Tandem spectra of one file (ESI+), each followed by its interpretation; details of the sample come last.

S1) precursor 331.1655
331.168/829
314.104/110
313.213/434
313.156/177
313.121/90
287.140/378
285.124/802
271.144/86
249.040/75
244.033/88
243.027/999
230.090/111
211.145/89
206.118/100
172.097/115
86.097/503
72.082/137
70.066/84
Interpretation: Best ion formula, uncertain: C18H23N2O4+. Estimated probability 0.83. Eluted at 528 s.
Annotated peaks: 70.066: C4H8N+ | 72.082: C4H10N+ | 86.097: C5H12N+ | 172.097: C8H14NO3+ | 206.118: C12H16NO2+ | 211.145: C11H19N2O2+ | 285.124: C16H17N2O3+ | 287.140: C16H19N2O3+ | 313.156: C18H21N2O3+ | 331.168: C18H23N2O4+ (precursor)

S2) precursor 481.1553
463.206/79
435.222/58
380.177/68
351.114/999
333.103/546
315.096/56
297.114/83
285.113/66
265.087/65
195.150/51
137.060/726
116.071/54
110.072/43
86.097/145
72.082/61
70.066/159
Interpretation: Fragments with one fitting formula: 116.071 C5H10NO2+, 86.097 C5H12N+, 72.082 C4H10N+. Formula: undetermined. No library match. Eluted at 527 s.

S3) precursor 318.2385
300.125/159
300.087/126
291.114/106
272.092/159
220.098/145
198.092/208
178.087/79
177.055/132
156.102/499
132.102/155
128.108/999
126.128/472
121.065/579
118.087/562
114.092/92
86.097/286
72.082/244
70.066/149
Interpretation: Best ion formula, uncertain: C15H32N3O4+. The call may need more than this one scan. Estimated probability 0.67. Eluted at 528 s.
Annotated peaks: 70.066: C4H8N+ | 72.082: C4H10N+ | 86.097: C5H12N+ | 114.092: C6H12NO+ | 118.087: C5H12NO2+ | 121.065: C8H9O+ | 126.128: C8H16N+ | 128.108: C7H14NO+ | 132.102: C6H14NO2+ | 156.102: C8H14NO2+

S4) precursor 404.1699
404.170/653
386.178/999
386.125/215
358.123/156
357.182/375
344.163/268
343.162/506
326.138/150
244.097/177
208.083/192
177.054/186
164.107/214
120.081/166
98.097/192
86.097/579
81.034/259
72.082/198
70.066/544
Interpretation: Fragments with one fitting formula: 120.081 C8H10N+, 98.097 C6H12N+, 86.097 C5H12N+, 81.034 C5H5O+, 72.082 C4H10N+, 70.066 C4H8N+. Possible markers: 120.081 (phenylalanine immonium), 86.097 (leucine or isoleucine immonium), 70.066 (proline immonium). Formula: undetermined. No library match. Eluted at 527 s.

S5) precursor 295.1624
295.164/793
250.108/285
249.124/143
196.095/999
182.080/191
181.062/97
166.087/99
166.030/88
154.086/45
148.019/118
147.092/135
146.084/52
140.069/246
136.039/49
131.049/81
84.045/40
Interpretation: Ranked ion formulas (unconfirmed): C13H24N2NaO4+ (68% of fragment height). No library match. Eluted at 528 s.

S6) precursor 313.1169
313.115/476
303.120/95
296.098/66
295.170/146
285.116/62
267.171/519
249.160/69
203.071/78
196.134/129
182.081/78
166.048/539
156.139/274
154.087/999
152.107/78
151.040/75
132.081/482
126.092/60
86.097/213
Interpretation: Fragments with one fitting formula: 156.139 C9H18NO+, 154.087 C8H12NO2+, 152.107 C9H14NO+, 132.081 C9H10N+, 126.092 C7H12NO+, 86.097 C5H12N+. Possible markers: 86.097 (leucine or isoleucine immonium). Formula: undetermined. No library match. Eluted at 528 s.

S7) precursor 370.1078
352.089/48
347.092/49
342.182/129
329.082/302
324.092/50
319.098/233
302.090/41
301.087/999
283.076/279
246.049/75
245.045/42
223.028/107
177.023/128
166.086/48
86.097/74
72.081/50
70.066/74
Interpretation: Fragments with one fitting formula: 86.097 C5H12N+, 72.081 C4H10N+, 70.066 C4H8N+. Formula: undetermined. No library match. Eluted at 528 s.

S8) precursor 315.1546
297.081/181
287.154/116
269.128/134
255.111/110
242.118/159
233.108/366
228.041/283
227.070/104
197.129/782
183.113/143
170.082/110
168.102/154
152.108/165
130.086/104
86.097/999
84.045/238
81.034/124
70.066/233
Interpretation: Best ion formula, uncertain: C14H23N2O6+. Estimated probability 0.56. Eluted at 528 s.
Annotated peaks: 70.066: C4H8N+ | 81.034: C5H5O+ | 84.045: C4H6NO+ | 86.097: C5H12N+ | 130.086: C6H12NO2+ | 152.108: C9H14NO+ | 168.102: C9H14NO2+ | 170.082: C8H12NO3+ | 183.113: C9H15N2O2+ | 197.129: C10H17N2O2+ | 255.111: C12H17NO5+• | 269.128: C13H19NO5+•

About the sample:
Source given for the study: cereal vinegar sediment (food)
MS platform: Q Exactive HF-X
This injection: method: positive mode, HSS T3, Q Exactive HF-X; extract: 80% methanol; material: cereal vinegar sediment
Dataset: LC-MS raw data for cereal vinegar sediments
